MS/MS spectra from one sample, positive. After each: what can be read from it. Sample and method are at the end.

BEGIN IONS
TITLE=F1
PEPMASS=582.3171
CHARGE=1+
60.0811 2
86.0965 14 C5H12N+
104.1069 15 C5H14NO+
124.9998 6 C2H6O4P+
184.0732 100 C5H15NO4P+
185.0766 2
END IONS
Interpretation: Best ion formula, uncertain: C30H49NO8P+. Likely class: Glycerophospholipids. Estimated probability 0.76. Elutes at 5.1 min.

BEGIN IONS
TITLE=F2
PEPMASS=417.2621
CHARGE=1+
67.0543 15 C5H7+
81.0700 22 C6H9+
91.0542 21 C7H7+
93.0696 45 C7H9+
105.0699 44 C8H9+
107.0854 17 C8H11+
117.0691 15 C9H9+
119.0855 21 C9H11+
121.1010 14 C9H13+
131.0854 19 C10H11+
143.0858 17 C11H11+
145.1003 16 C11H13+
157.1011 14 C12H13+
171.1175 15 C13H15+
183.1171 20 C14H15+
184.0743 14
253.1576 16 C18H21O+
417.2639 100 C25H37O5+ precursor
END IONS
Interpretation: Tentatively Remiprostol, COC(=O)CCC=CCCC1C(=O)CC(O)C1C=CCC(C)(O)C=CC1=CCCC1 (C25H36O5, [M+H]+). Estimated probability 0.57. Elutes at 5.4 min.
Possible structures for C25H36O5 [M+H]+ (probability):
- Remiprostol, COC(=O)CCC=CCCC1C(=O)CC(O)C1C=CCC(C)(O)C=CC1=CCCC1 57%
- CC(=O)OC1CCC2(C)C(=CCC3C2CCC2(C)C3CC3OC32C(C)OC(C)=O)C1 3%
- other 40%

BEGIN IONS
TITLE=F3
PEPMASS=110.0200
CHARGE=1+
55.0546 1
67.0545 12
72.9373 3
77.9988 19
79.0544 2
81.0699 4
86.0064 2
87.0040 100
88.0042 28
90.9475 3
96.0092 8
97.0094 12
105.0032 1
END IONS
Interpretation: Reads as magnesium adduct ion (MgC2H4N3O+). Estimated probability 0.91. Elutes at 5.4 min.

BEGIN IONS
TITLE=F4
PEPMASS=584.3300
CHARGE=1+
60.0813 2
86.0964 17 C5H12N+
104.1069 34 C5H14NO+
124.9998 7 C2H6O4P+
184.0732 100 C5H15NO4P+
185.0762 2
566.3163 1
END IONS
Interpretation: A weak lead: LPC 22:6;O, C30H50NO8P, [M+H]+. Estimated probability 0.59. Elutes at 5.0 min.

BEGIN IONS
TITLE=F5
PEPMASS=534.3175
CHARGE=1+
60.0812 6 C3H10N+
86.0964 22 C5H12N+
104.1069 97 C5H14NO+
105.1102 2
124.9997 7 C2H6O4P+
179.1431 2
184.0731 100 C5H15NO4P+
185.0765 2
516.3084 2
534.3182 8 C26H49NO8P+ precursor
END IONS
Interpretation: Probably PC 18:2, C26H48NO8P, as [M+H]+. Estimated probability 0.88. Elutes at 5.0 min.

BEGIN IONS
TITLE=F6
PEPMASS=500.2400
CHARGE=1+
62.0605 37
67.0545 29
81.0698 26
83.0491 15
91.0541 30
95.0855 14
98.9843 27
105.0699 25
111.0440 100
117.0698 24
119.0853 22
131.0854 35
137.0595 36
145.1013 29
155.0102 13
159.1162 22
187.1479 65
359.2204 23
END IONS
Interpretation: Formula candidates: C24H39NO8P+ (score 0.41, explains 100%). Precursor loses C2H8NO4P to 359.2204. Small ions: 159.1162 C12H15+, 145.1013 C11H13+, 131.0854 C10H11+, 119.0853 C9H11+, 117.0698 C9H9+, 111.0440 C6H7O2+, 105.0699 C8H9+, 95.0855 C7H11+, 91.0541 C7H7+, 83.0491 C5H7O+, 81.0698 C6H9+, 67.0545 C5H7+, 62.0605 C2H8NO+. Possible markers: 91.0541 (benzyl or tropylium). Elutes at 5.1 min.

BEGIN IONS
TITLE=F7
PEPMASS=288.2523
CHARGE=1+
73.0285 8 C3H5O2+
90.9765 17
102.0548 19 C4H8NO2+
104.1076 3 C5H14NO+
116.0704 68 C5H10NO2+
125.1440 4
134.1665 4
142.8168 3
145.1014 5 C11H13+
288.2527 100 C16H34NO3+ precursor
END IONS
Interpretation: [M+H]+ of C16H33NO3; probably 2-(dodecylamino)-3-hydroxybutanoic acid, CCCCCCCCCCCCNC(C(=O)O)C(C)O or a near isomer. Estimated probability 0.79. Elutes at 5.2 min.
Possible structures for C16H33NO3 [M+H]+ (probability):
- 2-(dodecylamino)-3-hydroxybutanoic acid, CCCCCCCCCCCCNC(C(=O)O)C(C)O 35%
- 3-[2-hydroxydodecyl(methyl)amino]propanoic acid, CCCCCCCCCCC(O)CN(C)CCC(=O)O 6%
- other 59%

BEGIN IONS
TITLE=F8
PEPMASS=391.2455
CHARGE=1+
52.9797 1
55.0547 1 C4H7+
71.0856 2 C5H11+
79.0542 3 C6H7+
81.0699 2 C6H9+
91.0542 2 C7H7+
93.0699 2 C7H9+
95.0855 2 C7H11+
97.0646 2 C6H9O+
105.0700 2 C8H9+
107.0487 2 C7H7O+
107.0856 2 C8H11+
129.0544 3 C6H9O3+
201.1262 2 C14H17O+
347.2181 2
373.1976 3
391.2458 100 C23H35O5+ precursor
END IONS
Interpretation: Best ion formula, uncertain: C23H35O5+. A better scan would help confirm this. Estimated probability 0.88. Elutes at 5.3 min.

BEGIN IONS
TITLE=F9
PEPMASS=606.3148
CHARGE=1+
53.0720 1
67.0545 2
71.0730 1
79.1129 1
86.0964 35 C5H12N+
95.0852 2
104.1069 100 C5H14NO+
105.0703 2
105.1103 2
119.0848 2
146.9814 26 C2H5NaO4P+
170.9738 1
184.0729 2
423.2503 27
424.2524 3
520.9879 2
547.2432 21 C27H41NaO8P+ loss of C3H9N
548.2482 2
END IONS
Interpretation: A weak lead: LPC 22:6;O, C30H50NO8P, [M+Na]+. Estimated probability 0.58. Elutes at 5.0 min.

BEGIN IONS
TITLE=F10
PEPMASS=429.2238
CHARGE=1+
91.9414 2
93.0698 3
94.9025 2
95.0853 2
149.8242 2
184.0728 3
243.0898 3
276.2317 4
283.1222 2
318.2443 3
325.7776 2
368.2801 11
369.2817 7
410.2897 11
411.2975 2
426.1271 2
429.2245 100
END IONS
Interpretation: Small ions: 95.0853 C7H11+, 93.0698 C7H9+. Elutes at 5.2 min.

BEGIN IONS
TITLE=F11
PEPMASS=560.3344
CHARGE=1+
60.0808 2
75.0683 1
86.0966 18 C5H12N+
104.1069 73 C5H14NO+
124.9999 2
136.0616 2
184.0731 100 C5H15NO4P+
185.0763 2
408.4258 2
542.3315 3
END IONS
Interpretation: Likely formula C28H50NO8P ([M+H]+, ion C28H51NO8P+). Likely class: Glycerophospholipids. Estimated probability 0.97. Elutes at 5.4 min.

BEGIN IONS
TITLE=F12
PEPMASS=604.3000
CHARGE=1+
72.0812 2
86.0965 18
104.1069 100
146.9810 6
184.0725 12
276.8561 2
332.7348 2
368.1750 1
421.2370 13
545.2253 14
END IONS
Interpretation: Formula candidates: C30H48NNaO8P+ (score 0.20, explains 92%). Precursor loses C3H9N to 545.2253. Small ions: 104.1069 C5H14NO+, 86.0965 C5H12N+. Possible markers: 104.1069 (choline). Elutes at 5.1 min.

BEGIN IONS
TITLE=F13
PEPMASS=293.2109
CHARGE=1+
67.0545 26 C5H7+
79.0544 26 C6H7+
81.0699 37 C6H9+
91.0541 25 C7H7+
93.0699 27 C7H9+
95.0490 12 C6H7O+
95.0853 25 C7H11+
105.0701 11 C8H9+
107.0855 27 C8H11+
119.0851 13 C9H11+
121.1008 24 C9H13+
133.1008 10 C10H13+
135.0808 9 C9H11O+
137.0960 12 C9H13O+
149.0958 12 C10H13O+
151.1122 12 C10H15O+
275.2024 46
293.2102 100 C18H29O3+ precursor
END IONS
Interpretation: Composition C18H29O3+; not identified further. Estimated probability 1.00. Elutes at 5.3 min.

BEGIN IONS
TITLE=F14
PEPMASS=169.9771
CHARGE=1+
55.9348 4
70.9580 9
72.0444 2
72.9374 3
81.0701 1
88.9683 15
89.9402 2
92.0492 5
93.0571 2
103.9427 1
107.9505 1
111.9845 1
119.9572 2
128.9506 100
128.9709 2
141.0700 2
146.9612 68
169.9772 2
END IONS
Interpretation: Reads as inorganic or metal-containing ion. Estimated probability 0.80. Elutes at 5.2 min.

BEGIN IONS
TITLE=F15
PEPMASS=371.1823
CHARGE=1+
67.0545 8 C5H7+
69.0702 5 C5H9+
71.0859 8 C5H11+
79.0542 7 C6H7+
81.0336 4 C5H5O+
81.0700 7 C6H9+
91.0541 5 C7H7+
93.0700 6 C7H9+
96.0885 6
97.0647 5 C6H9O+
99.0799 6 C6H11O+
105.0699 5 C8H9+
109.1010 5 C8H13+
122.1051 5
129.0693 6 C10H9+
278.2185 13
339.1951 7
371.1825 100 C20H28NaO5+ precursor
END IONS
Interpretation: Best ion formula, uncertain: C20H28NaO5+. Estimated probability 0.56. Elutes at 5.1 min.

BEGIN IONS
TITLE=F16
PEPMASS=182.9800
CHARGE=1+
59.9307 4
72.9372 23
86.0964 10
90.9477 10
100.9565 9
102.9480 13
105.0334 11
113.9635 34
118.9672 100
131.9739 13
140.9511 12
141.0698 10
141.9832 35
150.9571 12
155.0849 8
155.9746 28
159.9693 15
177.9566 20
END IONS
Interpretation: Reads as inorganic or metal-containing ion. Estimated probability 0.80. Elutes at 5.4 min.

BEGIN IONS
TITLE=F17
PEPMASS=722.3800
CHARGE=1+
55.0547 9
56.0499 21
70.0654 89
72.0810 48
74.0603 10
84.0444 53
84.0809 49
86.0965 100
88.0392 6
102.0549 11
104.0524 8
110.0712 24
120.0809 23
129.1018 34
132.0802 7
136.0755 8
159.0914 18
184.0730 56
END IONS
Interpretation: Small ions: 159.0914 C10H11N2+, 136.0755 C8H10NO+, 132.0802 C9H10N+, 129.1018 C6H13N2O+, 120.0809 C8H10N+, 110.0712 C5H8N3+, 102.0549 C4H8NO2+, 88.0392 C3H6NO2+, 86.0965 C5H12N+, 84.0809 C5H10N+, 84.0444 C4H6NO+, 74.0603 C3H8NO+, 72.0810 C4H10N+, 70.0654 C4H8N+, 56.0499 C3H6N+, 55.0547 C4H7+. Possible markers: 159.0914 (tryptophan immonium), 120.0809 (phenylalanine immonium), 110.0712 (histidine immonium). Elutes at 5.0 min.

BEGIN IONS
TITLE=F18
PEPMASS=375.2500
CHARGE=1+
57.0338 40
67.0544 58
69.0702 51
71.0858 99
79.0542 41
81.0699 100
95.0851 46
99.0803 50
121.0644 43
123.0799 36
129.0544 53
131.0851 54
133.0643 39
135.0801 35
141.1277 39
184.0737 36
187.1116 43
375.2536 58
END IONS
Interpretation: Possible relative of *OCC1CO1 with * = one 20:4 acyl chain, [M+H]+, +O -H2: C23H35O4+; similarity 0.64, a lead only. Formula candidates: C21H36NaO4+ (score 0.13, explains 96%). Small ions: 141.1277 C9H17O+, 135.0801 C9H11O+, 131.0851 C10H11+, 129.0544 C6H9O3+, 99.0803 C6H11O+, 95.0851 C7H11+, 81.0699 C6H9+, 79.0542 C6H7+, 71.0858 C5H11+, 69.0702 C5H9+, 67.0544 C5H7+, 57.0338 C3H5O+. Elutes at 5.2 min.

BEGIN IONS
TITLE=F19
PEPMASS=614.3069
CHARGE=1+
60.0812 4 C3H10N+
70.0654 2
86.0964 18 C5H12N+
104.1069 28 C5H14NO+
124.9999 8 C2H6O4P+
184.0732 100 C5H15NO4P+
185.0765 2
223.0385 1
266.1941 1
435.5146 1
614.3077 1 C30H49NO10P+ precursor
END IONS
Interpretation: Best ion formula, uncertain: C30H49NO10P+. Likely class: Glycerophospholipids. Estimated probability 0.90. Elutes at 5.0 min.

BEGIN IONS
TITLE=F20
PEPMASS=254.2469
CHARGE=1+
51.9222 2
57.0704 3 C4H9+
79.0542 3 C6H7+
81.0698 3 C6H9+
83.0858 4 C6H11+
86.0600 5 C4H8NO+
90.1048 3
95.0854 2 C7H11+
100.0756 15 C5H10NO+
133.1010 2 C10H13+
208.1691 10
212.2379 3 C14H30N+ loss of C2H2O
231.9003 4
254.2475 100 C16H32NO+ precursor
END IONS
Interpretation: Best ion formula, uncertain: C16H32NO+. Estimated probability 0.83. Elutes at 5.2 min.

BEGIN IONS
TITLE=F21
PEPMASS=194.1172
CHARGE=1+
58.0655 19 C3H8N+
67.0545 2
71.9521 2
79.0543 3 C6H7+
81.0335 7 C5H5O+
81.0698 3 C6H9+
91.0541 3 C7H7+
93.0697 3 C7H9+
95.0490 4 C6H7O+ loss of C5H9NO
107.0487 4 C7H7O+ loss of C4H9NO
111.9682 5
112.9780 1
130.9666 1
133.1008 4 C10H13+ loss of CH3NO2
135.0438 63 C8H7O2+ loss of C3H9N
136.0472 3
148.9767 3
194.1172 100 C11H16NO2+ precursor
END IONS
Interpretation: Tentatively (4-carboxyphenyl)methyl-trimethylazanium, C[N+](C)(C)Cc1ccc(C(=O)O)cc1 (C11H16NO2, [M]+). Estimated probability 0.55. Elutes at 5.4 min.
Possible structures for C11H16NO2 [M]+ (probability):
- (4-carboxyphenyl)methyl-trimethylazanium, C[N+](C)(C)Cc1ccc(C(=O)O)cc1 55%
- (3-carboxyphenyl)methyl-trimethylazanium, C[N+](C)(C)Cc1cccc(C(=O)O)c1 6%
- other 39%

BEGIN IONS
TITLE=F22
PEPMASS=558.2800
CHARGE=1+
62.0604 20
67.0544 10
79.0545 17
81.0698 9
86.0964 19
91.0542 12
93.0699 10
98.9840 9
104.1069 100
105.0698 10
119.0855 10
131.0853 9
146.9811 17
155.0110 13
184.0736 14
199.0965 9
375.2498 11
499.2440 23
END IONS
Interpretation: Small ions: 131.0853 C10H11+, 119.0855 C9H11+, 105.0698 C8H9+, 104.1069 C5H14NO+, 93.0699 C7H9+, 91.0542 C7H7+, 86.0964 C5H12N+, 81.0698 C6H9+, 79.0545 C6H7+, 67.0544 C5H7+, 62.0604 C2H8NO+. Possible markers: 104.1069 (choline). Elutes at 5.0 min.

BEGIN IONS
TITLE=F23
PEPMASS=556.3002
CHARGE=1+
79.0542 1
86.0964 18 C5H12N+
93.0699 1
104.1068 100 C5H14NO+
105.1101 2
146.9817 10 C2H5NaO4P+
176.9913 2
179.1415 1
184.8657 1
298.8731 1
317.2080 2
373.2347 23
374.2378 2
391.7365 1
497.2260 29 C23H39NaO8P+ loss of C3H9N
498.2302 3
556.2943 1 C26H48NNaO8P+ precursor
END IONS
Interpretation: Likely formula C26H48NO8P ([M+Na]+, ion C26H48NNaO8P+). Likely class: Glycerophospholipids. Estimated probability 0.82. Elutes at 5.1 min.
Possible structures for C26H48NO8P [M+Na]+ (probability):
- CCCCCc1oc(CCCCCCC(=O)OCC(O)COP(=O)([O-])OCC[N+](C)(C)C)c(C)c1C (in silico) 12%
- CCCCCc1oc(CCCCCCC(=O)OC(CO)COP(=O)([O-])OCC[N+](C)(C)C)c(C)c1C (in silico) 5%
- other 83%

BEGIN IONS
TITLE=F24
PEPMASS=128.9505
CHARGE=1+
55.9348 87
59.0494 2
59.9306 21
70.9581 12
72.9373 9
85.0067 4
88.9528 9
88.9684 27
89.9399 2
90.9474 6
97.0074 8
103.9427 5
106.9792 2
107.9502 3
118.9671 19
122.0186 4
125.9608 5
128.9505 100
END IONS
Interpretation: Reads as inorganic or metal-containing ion. Estimated probability 0.80. Elutes at 5.3 min.

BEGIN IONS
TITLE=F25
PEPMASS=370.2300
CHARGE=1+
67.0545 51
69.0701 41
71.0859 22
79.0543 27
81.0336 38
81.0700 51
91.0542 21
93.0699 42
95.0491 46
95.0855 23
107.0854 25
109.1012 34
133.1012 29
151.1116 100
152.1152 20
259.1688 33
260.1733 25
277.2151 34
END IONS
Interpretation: Small ions: 151.1116 C10H15O+, 133.1012 C10H13+, 109.1012 C8H13+, 107.0854 C8H11+, 95.0855 C7H11+, 95.0491 C6H7O+, 93.0699 C7H9+, 91.0542 C7H7+, 81.0700 C6H9+, 81.0336 C5H5O+, 79.0543 C6H7+, 71.0859 C5H11+, 69.0701 C5H9+, 67.0545 C5H7+. Possible markers: 91.0542 (benzyl or tropylium). Elutes at 5.3 min.

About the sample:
Source: Mus musculus
Mass spectrometer: Q Exactive
Preparation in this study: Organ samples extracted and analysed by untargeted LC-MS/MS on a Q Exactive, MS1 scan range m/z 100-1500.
Material: heart
Sex: female
Dataset: ABX 3D Mouse Plates 22-28
